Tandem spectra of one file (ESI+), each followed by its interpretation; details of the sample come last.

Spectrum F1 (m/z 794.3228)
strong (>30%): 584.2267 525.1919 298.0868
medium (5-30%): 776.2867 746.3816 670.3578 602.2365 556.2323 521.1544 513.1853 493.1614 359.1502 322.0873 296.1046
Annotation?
Tentative composition C38H52NO17+. Class: Lignan glycosides. A better scan would help confirm this. RT = 4.7 min.
Peak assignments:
296.1046 C18H16O4+•
298.0868 C20H12NO2+
322.0873 C22H12NO2+
359.1502 C20H23O6+
513.1853 C23H31NO12+•
521.1544 C24H27NO12+•
556.2323 C30H36O10+•
584.2267 C31H36O11+•
602.2365 C31H38O12+•
776.2867 C38H48O17+•

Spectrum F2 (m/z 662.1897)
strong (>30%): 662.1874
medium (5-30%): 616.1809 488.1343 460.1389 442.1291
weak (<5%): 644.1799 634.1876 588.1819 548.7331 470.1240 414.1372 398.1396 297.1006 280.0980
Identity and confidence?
Precursor loses H2O to 644.1799. Tentative formulas, best first: C34H32NO13+, score 0.50. Assuming C34H32NO13+: main product ions: 644.1799 C34H30NO12+, 616.1809 C33H30NO11+, 488.1343 C27H22NO8+, 470.1240 C27H20NO7+, 460.1389 C26H22NO7+, 442.1291 C26H20NO6+, 398.1396 C25H20NO4+, 280.0980 C17H14NO3+. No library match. RT = 5.2 min

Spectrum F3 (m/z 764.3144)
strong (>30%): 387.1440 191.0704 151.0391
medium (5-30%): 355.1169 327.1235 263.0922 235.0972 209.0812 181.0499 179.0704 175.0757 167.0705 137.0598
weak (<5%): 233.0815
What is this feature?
[M+NH4]+ of C37H46O16; a weak lead is COc1cc(C2OC(c3cc(OC)c(OC(CO)C(O)c4ccc(OC5OC(CO)C(O)C(O)C5O)c(OC)c4)c(OC)c3)C3COCC23)ccc1O or something close to it. Class: Lignan glycosides. RT = 5.0 min.
Peak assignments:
137.0598 C8H9O2+
151.0391 C8H7O3+
167.0705 C9H11O3+
175.0757 C11H11O2+
179.0704 C10H11O3+
181.0499 C9H9O4+
191.0704 C11H11O3+
209.0812 C11H13O4+
233.0815 C13H13O4+
235.0972 C13H15O4+
263.0922 C14H15O5+
327.1235 C19H19O5+
355.1169 C20H19O6+
387.1440 C21H23O7+

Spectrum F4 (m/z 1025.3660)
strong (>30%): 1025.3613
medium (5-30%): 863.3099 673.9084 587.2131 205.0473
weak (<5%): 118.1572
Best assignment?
C49H62NaO22+; most likely C49H62O22 as [M+Na]+. No structure assigned. Another ion of the same compound would help confirm this. RT = 5.1 min.
Peak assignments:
205.0473 C9H10NaO4+
863.3099 C43H52NaO17+
1025.3613 precursor

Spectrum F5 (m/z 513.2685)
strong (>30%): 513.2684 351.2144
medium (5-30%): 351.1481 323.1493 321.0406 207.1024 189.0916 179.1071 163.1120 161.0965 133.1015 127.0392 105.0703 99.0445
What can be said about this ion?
Low-mass fragments fit 163.1120 C11H15O+, 133.1015 C10H13+, 127.0392 C6H7O3+, 105.0703 C8H9+, 99.0445 C5H7O2+. No formula scored well. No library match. RT = 5.2 min

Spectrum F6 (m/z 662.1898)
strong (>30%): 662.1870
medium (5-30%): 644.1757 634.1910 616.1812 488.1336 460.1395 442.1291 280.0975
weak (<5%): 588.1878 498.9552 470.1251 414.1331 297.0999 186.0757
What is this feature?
Tentative formulas, best first: C34H32NO13+, score 0.47. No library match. RT = 5.2 min

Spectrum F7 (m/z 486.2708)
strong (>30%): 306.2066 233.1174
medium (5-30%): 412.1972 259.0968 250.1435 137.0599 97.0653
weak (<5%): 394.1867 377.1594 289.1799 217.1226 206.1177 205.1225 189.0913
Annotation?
Precursor loses C6H12O6 to 306.2066. Tentative formulas, best first: C24H40NO9+, score 0.72. The first would be C24H36O9 as [M+NH4]+. Assuming C24H40NO9+: peaks explained: 412.1972 C20H30NO8+, 306.2066 C18H28NO3+, 259.0968 C15H15O4+, 250.1435 C14H20NO3+, 233.1174 C14H17O3+, 206.1177 C12H16NO2+, 205.1225 C13H17O2+, 189.0913 C12H13O2+, 137.0599 C8H9O2+, 97.0653 C6H9O+. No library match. RT = 4.7 min

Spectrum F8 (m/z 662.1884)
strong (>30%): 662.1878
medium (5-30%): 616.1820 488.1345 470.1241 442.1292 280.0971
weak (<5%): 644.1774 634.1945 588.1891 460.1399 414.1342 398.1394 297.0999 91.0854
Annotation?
Precursor loses H2O to 644.1774, CO to 634.1945, CH2O2 to 616.1820. Tentative formulas, best first: C34H32NO13+, score 0.81. Assuming C34H32NO13+: main product ions: 644.1774 C34H30NO12+, 634.1945 C33H32NO12+, 616.1820 C33H30NO11+, 588.1891 C32H30NO10+, 488.1345 C27H22NO8+, 470.1241 C27H20NO7+, 460.1399 C26H22NO7+, 442.1292 C26H20NO6+, 414.1342 C25H20NO5+, 398.1394 C25H20NO4+, 280.0971 C17H14NO3+. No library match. RT = 5.1 min

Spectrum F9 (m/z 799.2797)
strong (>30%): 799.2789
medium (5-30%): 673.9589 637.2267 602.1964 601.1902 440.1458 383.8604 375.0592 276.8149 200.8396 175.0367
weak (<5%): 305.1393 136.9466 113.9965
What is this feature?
C38H48NaO17+; most likely C38H48O17 as [M+Na]+. No structure assigned. Class: Lignan glycosides. A better scan would help confirm this. RT = 4.9 min.
Peak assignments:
175.0367 C8H8NaO3+
305.1393 C17H21O5+
602.1964 C28H35NaO13+•
637.2267 C32H38NaO12+
799.2789 precursor

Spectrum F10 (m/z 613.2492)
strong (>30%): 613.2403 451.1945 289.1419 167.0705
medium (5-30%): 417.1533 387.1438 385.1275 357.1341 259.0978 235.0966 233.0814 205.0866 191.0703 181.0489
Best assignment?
Precursor loses C12H20O10 to 289.1419. No formula scored well. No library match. RT = 5.1 min

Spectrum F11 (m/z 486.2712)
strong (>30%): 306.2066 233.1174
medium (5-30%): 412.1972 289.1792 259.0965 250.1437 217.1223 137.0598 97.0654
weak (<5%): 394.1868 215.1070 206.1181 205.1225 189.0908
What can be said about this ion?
Precursor loses C6H12O6 to 306.2066. Low-mass fragments fit 97.0654 C6H9O+. Tentative formulas, best first: C24H40NO9+, score 0.41. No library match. RT = 4.8 min

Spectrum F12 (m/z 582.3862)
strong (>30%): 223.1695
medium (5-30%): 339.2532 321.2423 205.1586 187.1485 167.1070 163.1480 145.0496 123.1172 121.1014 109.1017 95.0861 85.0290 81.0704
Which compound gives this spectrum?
Tentative formulas, best first: C28H56NO11+, score 0.61. The first would be C28H52O11 as [M+NH4]+. Assuming C28H56NO11+: fragments: 223.1695 C14H23O2+, 205.1586 C14H21O+, 187.1485 C14H19+, 167.1070 C10H15O2+, 163.1480 C12H19+, 145.0496 C6H9O4+, 123.1172 C9H15+, 121.1014 C9H13+, 109.1017 C8H13+, 95.0861 C7H11+, 85.0290 C4H5O2+, 81.0704 C6H9+. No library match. RT = 5.1 min

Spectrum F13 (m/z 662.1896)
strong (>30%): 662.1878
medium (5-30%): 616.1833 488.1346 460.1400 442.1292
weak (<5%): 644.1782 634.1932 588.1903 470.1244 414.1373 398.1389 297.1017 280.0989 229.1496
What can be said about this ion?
Precursor loses H2O to 644.1782, CH2O2 to 616.1833, C2H2O3 to 588.1903. Tentative formulas, best first: C29H35F3NO11S+, score 0.65; C31H36NO13S+, score 0.27. Assuming C29H35F3NO11S+: main product ions: 644.1782 C29H33F3NO10S+, 634.1932 C28H35F3NO10S+, 616.1833 C28H33F3NO9S+, 297.1017 C11H21O7S+. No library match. RT = 5.2 min

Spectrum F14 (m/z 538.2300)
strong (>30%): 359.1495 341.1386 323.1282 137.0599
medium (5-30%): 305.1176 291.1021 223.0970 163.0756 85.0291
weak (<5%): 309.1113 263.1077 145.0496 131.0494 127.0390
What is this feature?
[M+NH4]+ of C26H32O11; a weak lead is Matairesinoside, COc1cc(CC2COC(=O)C2Cc2ccc(OC3OC(CO)C(O)C(O)C3O)c(OC)c2)ccc1O or something close to it. Class: Lignan glycosides. RT = 5.0 min.
Peak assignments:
85.0291 C4H5O2+
137.0599 C8H9O2+
145.0496 C6H9O4+
163.0756 C10H11O2+
223.0970 C12H15O4+
291.1021 C19H15O3+
341.1386 C20H21O5+
359.1495 C20H23O6+
Chance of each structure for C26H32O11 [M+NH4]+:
53% Matairesinoside, COc1cc(CC2COC(=O)C2Cc2ccc(OC3OC(CO)C(O)C(O)C3O)c(OC)c2)ccc1O
8% Styraxlignolide d, COc1cc(CC2C(=O)OCC2Cc2ccc(OC3OC(CO)C(O)C(O)C3O)c(OC)c2)ccc1O
39% other

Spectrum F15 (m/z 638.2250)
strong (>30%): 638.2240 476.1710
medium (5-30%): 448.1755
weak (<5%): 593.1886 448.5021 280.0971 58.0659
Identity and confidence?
Precursor loses C6H10O5 to 476.1710. Tentative formulas, best first: C33H36NO12+, score 0.13. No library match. RT = 5.2 min

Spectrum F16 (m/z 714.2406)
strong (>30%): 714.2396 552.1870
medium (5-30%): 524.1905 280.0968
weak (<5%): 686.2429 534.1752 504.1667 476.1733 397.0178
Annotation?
Precursor loses C6H10O5 to 552.1870. Tentative formulas, best first: C35H40NO15+, score 0.33. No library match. RT = 4.9 min

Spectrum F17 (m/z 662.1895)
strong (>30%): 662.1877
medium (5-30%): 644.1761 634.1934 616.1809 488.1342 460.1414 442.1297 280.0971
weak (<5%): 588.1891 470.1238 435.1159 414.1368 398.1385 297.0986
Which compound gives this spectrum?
Precursor loses CO to 634.1934. Tentative formulas, best first: C34H32NO13+, score 0.48. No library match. RT = 5.2 min

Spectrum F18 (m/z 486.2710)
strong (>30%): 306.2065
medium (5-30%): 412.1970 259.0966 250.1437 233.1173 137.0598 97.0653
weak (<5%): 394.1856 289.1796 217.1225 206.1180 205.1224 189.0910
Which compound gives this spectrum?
Precursor loses C6H12O6 to 306.2065. Tentative formulas, best first: C24H40NO9+, score 0.53. The first would be C24H36O9 as [M+NH4]+. Assuming C24H40NO9+: assigned ions: 412.1970 C20H30NO8+, 306.2065 C18H28NO3+, 259.0966 C15H15O4+, 250.1437 C14H20NO3+, 233.1173 C14H17O3+, 137.0598 C8H9O2+, 97.0653 C6H9O+. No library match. RT = 4.8 min

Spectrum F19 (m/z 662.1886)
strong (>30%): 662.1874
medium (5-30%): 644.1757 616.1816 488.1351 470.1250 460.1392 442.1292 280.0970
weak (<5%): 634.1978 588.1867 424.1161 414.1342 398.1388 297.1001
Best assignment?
Tentative formulas, best first: C34H32NO13+, score 0.74. Assuming C34H32NO13+: main product ions: 644.1757 C34H30NO12+, 616.1816 C33H30NO11+, 588.1867 C32H30NO10+, 488.1351 C27H22NO8+, 470.1250 C27H20NO7+, 460.1392 C26H22NO7+, 442.1292 C26H20NO6+, 414.1342 C25H20NO5+, 398.1388 C25H20NO4+, 280.0970 C17H14NO3+. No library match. RT = 5.1 min

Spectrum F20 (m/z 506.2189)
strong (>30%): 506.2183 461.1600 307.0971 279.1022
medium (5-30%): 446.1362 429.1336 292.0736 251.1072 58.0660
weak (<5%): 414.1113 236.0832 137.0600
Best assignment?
Precursor loses C2H7N to 461.1600. Low-mass fragments fit 58.0660 C3H8N+. Tentative formulas, best first: C29H32NO7+, score 0.26. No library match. RT = 5.0 min

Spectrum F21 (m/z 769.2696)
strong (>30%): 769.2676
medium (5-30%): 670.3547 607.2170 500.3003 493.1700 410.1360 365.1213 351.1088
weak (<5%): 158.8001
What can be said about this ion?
[M+Na]+ of C37H46O16; a weak lead is COc1cc(C2OC(c3cc(OC)c(OC(CO)C(O)c4ccc(OC5OC(CO)C(O)C(O)C5O)c(OC)c4)c(OC)c3)C3COCC23)ccc1O or something close to it. RT = 5.0 min.
Peak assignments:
351.1088 C17H19O8+
365.1213 C16H22NaO8+
607.2170 C31H36NaO11+
769.2676 precursor

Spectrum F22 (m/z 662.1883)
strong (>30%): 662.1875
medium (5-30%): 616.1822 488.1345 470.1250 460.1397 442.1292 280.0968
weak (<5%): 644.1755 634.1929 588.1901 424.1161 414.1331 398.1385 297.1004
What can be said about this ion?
Precursor loses CO to 634.1929, CH2O2 to 616.1822. Tentative formulas, best first: C34H32NO13+, score 0.63. Assuming C34H32NO13+: fragments: 644.1755 C34H30NO12+, 634.1929 C33H32NO12+, 616.1822 C33H30NO11+, 588.1901 C32H30NO10+, 488.1345 C27H22NO8+, 470.1250 C27H20NO7+, 460.1397 C26H22NO7+, 442.1292 C26H20NO6+, 414.1331 C25H20NO5+, 398.1385 C25H20NO4+, 280.0968 C17H14NO3+. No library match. RT = 5.1 min

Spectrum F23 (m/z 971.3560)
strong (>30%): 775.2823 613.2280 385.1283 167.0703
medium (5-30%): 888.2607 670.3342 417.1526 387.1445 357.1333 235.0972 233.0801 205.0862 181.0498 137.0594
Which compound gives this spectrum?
C48H59O21+; most likely C48H58O21 as [M+H]+. No structure assigned. RT = 4.7 min.
Peak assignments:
137.0594 C8H9O2+
167.0703 C9H11O3+
181.0498 C9H9O4+
205.0862 C12H13O3+
233.0801 C13H13O4+
235.0972 C13H15O4+
357.1333 C20H21O6+
385.1283 C21H21O7+
387.1445 C21H23O7+
613.2280 C32H37O12+
775.2823 C38H47O17+

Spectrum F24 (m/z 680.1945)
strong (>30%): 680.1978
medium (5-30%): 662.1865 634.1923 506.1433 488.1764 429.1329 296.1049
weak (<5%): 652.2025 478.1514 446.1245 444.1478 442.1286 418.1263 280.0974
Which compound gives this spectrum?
Precursor loses H2O to 662.1865, CO to 652.2025, CH2O2 to 634.1923. Tentative formulas, best first: C29H34N3O16+, score 0.10. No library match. RT = 4.9 min

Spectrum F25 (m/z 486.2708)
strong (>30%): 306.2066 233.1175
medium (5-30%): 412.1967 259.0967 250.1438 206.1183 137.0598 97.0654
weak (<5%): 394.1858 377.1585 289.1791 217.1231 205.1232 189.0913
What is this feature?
Precursor loses C6H12O6 to 306.2066. Tentative formulas, best first: C24H40NO9+, score 0.75. The first would be C24H36O9 as [M+NH4]+. Assuming C24H40NO9+: fragments: 412.1967 C20H30NO8+, 306.2066 C18H28NO3+, 259.0967 C15H15O4+, 250.1438 C14H20NO3+, 233.1175 C14H17O3+, 217.1231 C14H17O2+, 206.1183 C12H16NO2+, 205.1232 C13H17O2+, 137.0598 C8H9O2+, 97.0654 C6H9O+. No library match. RT = 4.7 min

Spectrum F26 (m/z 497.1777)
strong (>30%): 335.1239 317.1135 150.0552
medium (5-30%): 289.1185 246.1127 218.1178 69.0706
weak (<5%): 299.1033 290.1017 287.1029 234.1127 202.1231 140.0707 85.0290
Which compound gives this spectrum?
C22H29N2O11+; most likely C22H28N2O11 as [M+H]+. No structure assigned. RT = 4.8 min.
Peak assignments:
69.0706 C5H9+
150.0552 C8H8NO2+
218.1178 C13H16NO2+
246.1127 C14H16NO3+
289.1185 C15H17N2O4+
317.1135 C16H17N2O5+
335.1239 C16H19N2O6+

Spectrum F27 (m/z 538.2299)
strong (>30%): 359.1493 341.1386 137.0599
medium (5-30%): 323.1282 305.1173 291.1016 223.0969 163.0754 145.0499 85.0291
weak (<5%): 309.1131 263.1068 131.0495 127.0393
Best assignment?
[M+NH4]+ of C26H32O11; a weak lead is Matairesinoside, COc1cc(CC2COC(=O)C2Cc2ccc(OC3OC(CO)C(O)C(O)C3O)c(OC)c2)ccc1O or something close to it. RT = 5.0 min.
Peak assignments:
85.0291 C4H5O2+
131.0495 C9H7O+
137.0599 C8H9O2+
145.0499 C6H9O4+
163.0754 C10H11O2+
223.0969 C12H15O4+
291.1016 C19H15O3+
341.1386 C20H21O5+
359.1493 C20H23O6+
Chance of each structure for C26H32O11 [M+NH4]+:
53% Matairesinoside, COc1cc(CC2COC(=O)C2Cc2ccc(OC3OC(CO)C(O)C(O)C3O)c(OC)c2)ccc1O
8% Styraxlignolide d, COc1cc(CC2C(=O)OCC2Cc2ccc(OC3OC(CO)C(O)C(O)C3O)c(OC)c2)ccc1O
39% other

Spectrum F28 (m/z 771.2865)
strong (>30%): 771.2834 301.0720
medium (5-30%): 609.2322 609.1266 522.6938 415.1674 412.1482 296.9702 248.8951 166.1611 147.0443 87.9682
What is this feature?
C37H48NaO16+; most likely C37H48O16 as [M+Na]+. No structure assigned. A better scan would help confirm this. RT = 4.7 min.
Peak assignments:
147.0443 C9H7O2+
296.9702 C5H6NaO13+
301.0720 C16H13O6+
609.2322 C31H38NaO11+
771.2834 precursor

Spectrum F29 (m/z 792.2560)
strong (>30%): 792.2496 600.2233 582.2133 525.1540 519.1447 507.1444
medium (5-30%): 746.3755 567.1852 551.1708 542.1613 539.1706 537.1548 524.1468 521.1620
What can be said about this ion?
No formula scored well. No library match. RT = 4.7 min

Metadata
Source: Berberis aquifolium
MS platform: Orbitrap Fusion
Setting: botanical garden, adult live plants
Material: leaf
Data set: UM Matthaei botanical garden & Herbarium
